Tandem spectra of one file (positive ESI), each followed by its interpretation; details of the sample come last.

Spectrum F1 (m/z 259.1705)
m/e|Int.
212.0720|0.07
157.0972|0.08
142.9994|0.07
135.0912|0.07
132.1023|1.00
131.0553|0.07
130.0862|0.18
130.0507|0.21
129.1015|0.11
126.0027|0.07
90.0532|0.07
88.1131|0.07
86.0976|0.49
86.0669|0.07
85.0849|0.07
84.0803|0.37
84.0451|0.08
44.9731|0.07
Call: Small ions: 88.1131 C5H14N+. Eluted at 25 s.

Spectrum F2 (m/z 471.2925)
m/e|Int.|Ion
356.2000|0.10|
298.1540|0.09|
297.2177|0.09|C16H29N2O3+
296.0741|0.08|
270.0897|0.09|
268.1330|0.09|
245.1352|0.21|C8H17N6O3+
244.1286|1.00|C10H18N3O4+
226.1220|0.09|C15H16NO+
208.0213|0.10|
176.0285|0.08|
162.1122|0.08|C7H16NO3+
147.0747|0.44|
130.0474|0.21|
129.1043|0.17|
101.1091|0.08|
84.0804|0.08|C5H10N+
84.0429|0.09|
Call: Best ion formula, uncertain: C21H39N6O6+. Eluted at 34 s.

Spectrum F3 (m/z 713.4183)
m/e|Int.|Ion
713.4171|0.81|C32H57N8O10+ (precursor)
585.3295|0.08|
566.3635|0.06|
502.2477|0.14|C21H36N5O9+
487.2591|0.35|
486.2546|1.00|C21H36N5O8+
469.2283|0.07|C21H33N4O8+
468.2423|0.10|
422.1959|0.06|C14H28N7O8+
358.1521|0.06|
339.2017|0.13|
261.1469|0.09|
245.1190|0.06|
244.1275|0.08|C10H18N3O4+
229.1484|0.06|
227.1202|0.06|
226.1192|0.52|
155.0796|0.06|
Call: Likely formula C32H56N8O10 ([M+H]+, ion C32H57N8O10+). Class: Carboxylic acids and derivatives. Eluted at 185 s.
Possible structures for C32H56N8O10 [M+H]+ (probability): 0.08 CC(C)CC(NC(=O)C(CCC(N)=O)NC(=O)C1CCCN1C(=O)C(NC(=O)C(N)CCCCN)C(C)C)C(=O)NC(CCC(=O)O)C(=O)O (in silico); 0.03 CCC(C)C(NC(=O)C(CCC(N)=O)NC(=O)C1CCCN1C(=O)C(NC(=O)C(N)CCCCN)C(C)C)C(=O)NC(CCC(=O)O)C(=O)O (in silico); 0.89 not listed

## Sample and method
Species named by the depositors: Homo sapiens
Mass spectrometer: maXis
Preparation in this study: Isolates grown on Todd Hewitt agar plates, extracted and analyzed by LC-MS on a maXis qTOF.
This injection: material: clinical isolate from cystic fibrosis patient; medium: Todd Hewitt agar
Data set: CF Strains Todd Hewitt Agar
